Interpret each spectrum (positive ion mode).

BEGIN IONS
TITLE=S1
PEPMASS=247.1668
80.949 11
107.059 8 C6H7N2+
111.854 11
124.087 100 C6H10N3+
125.087 9
134.962 5
148.087 20 C8H10N3+ (loss of C4H9N3)
179.983 11
180.918 7
189.107 7
206.141 18 C10H16N5+ (loss of C2H3N)
207.145 7
207.255 5
END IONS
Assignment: Best ion formula, uncertain: C12H19N6+. This scan alone may not settle the call. tR 11.3 min.

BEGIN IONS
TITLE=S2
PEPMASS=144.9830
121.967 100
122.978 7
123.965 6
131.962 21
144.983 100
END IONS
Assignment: Best ion formula, uncertain: C5H2N2NaS+. This scan alone may not settle the call. Much of the strong signal is not assigned to this ion. tR 11.8 min.

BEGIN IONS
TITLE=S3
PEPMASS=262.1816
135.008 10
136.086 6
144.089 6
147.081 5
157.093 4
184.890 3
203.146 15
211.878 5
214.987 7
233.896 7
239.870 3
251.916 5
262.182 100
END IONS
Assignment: Best ion formula, uncertain: C16H24NO2+. This scan alone may not settle the call. tR 12.1 min.

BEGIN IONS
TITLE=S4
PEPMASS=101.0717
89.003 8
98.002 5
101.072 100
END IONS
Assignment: Best ion formula, uncertain: C4H9N2O+. This scan alone may not settle the call. tR 11.6 min.

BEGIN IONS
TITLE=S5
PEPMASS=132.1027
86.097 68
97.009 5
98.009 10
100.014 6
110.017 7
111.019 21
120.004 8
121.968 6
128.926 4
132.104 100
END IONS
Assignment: Neutral losses: CH2O2 to 86.097. tR 11.2 min.

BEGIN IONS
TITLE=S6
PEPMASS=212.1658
80.947 9
82.946 7
83.087 8
102.093 10
106.065 6 C7H8N+
111.079 12 C7H11O+
130.087 100 C6H12NO2+ (loss of C6H10)
131.064 10
131.090 12
193.091 7
195.968 12
212.166 47 precursor
END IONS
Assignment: C12H22NO2+; most likely C12H21NO2 as [M+H]+. No structure assigned. This scan alone may not settle the call. tR 11.8 min.

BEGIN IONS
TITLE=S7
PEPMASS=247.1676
80.933 10
80.949 12
124.087 100 C6H10N3+
124.127 10
145.080 9
148.084 7
172.098 7
186.105 5
190.021 5
190.093 7
199.124 7
220.107 6
235.893 6
247.167 23 precursor
END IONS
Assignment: Best ion formula, uncertain: C12H19N6+. This scan alone may not settle the call. tR 11.9 min.

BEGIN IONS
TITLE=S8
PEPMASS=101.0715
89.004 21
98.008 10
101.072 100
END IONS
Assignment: Best ion formula, uncertain: C4H9N2O+. This scan alone may not settle the call. tR 11.1 min.

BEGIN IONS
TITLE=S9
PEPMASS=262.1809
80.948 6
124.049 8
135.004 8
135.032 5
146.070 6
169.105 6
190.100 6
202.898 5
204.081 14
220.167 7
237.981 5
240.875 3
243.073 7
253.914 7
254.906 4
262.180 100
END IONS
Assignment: Best ion formula, uncertain: C16H24NO2+. This scan alone may not settle the call. tR 11.5 min.

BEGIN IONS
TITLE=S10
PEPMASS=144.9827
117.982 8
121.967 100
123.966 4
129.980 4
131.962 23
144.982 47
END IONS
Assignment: Reads as inorganic or metal-containing ion. tR 11.2 min.

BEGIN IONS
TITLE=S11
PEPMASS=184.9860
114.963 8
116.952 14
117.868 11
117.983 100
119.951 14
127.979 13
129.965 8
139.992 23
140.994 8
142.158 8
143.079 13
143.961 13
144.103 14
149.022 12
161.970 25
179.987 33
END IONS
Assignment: Reads as inorganic or metal-containing ion. This scan alone may not settle the call. tR 11.3 min.

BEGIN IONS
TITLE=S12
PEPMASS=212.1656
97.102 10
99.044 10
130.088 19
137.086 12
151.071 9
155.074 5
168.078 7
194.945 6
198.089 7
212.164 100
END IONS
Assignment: The ion is C12H22NO2+. This scan alone may not settle the call. tR 11.2 min.

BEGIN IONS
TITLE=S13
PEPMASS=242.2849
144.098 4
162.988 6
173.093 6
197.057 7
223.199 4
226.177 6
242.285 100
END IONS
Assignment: Best ion formula, uncertain: C16H36N+. tR 11.1 min.

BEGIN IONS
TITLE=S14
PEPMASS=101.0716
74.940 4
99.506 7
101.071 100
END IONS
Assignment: Best ion formula, uncertain: C4H9N2O+. This scan alone may not settle the call. tR 11.6 min.

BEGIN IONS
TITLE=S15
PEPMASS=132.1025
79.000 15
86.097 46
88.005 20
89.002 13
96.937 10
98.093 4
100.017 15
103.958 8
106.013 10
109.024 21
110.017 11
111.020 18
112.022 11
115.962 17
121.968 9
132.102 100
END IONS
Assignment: C6H14NO2+; most likely C6H13NO2 as [M+H]+. No structure assigned. tR 11.7 min.

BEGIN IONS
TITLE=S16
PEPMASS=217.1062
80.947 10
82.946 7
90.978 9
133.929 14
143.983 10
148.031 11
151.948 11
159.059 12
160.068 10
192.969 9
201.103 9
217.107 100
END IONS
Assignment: Reads as inorganic or metal-containing ion. This scan alone may not settle the call. tR 11.8 min.

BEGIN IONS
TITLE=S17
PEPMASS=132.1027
85.996 8
86.097 100 C5H12N+ (loss of CH2O2)
87.992 5
88.003 8
88.062 8
88.933 4
88.997 15
109.023 11
111.021 22
112.019 5
115.964 7
132.103 48
END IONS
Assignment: Best ion formula, uncertain: C6H14NO2+. This scan alone may not settle the call. tR 12.1 min.
Possible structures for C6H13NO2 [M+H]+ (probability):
  Leucine, CC(C)CC(N)C(=O)O (0.40)
  Isoleucine, CCC(C)C(N)C(=O)O (0.05)
  none of these (0.55)

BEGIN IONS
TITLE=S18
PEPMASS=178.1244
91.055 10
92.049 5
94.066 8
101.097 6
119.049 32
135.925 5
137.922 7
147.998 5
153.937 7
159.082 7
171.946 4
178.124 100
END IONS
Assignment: Unknown. tR 11.4 min.

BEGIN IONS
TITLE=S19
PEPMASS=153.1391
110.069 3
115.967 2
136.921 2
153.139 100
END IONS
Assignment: Best ion formula, uncertain: C9H17N2+. This scan alone may not settle the call. tR 11.7 min.

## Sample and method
Mass spectrometer: maXis
Run type: blank
Study: CalTech murine model autism study
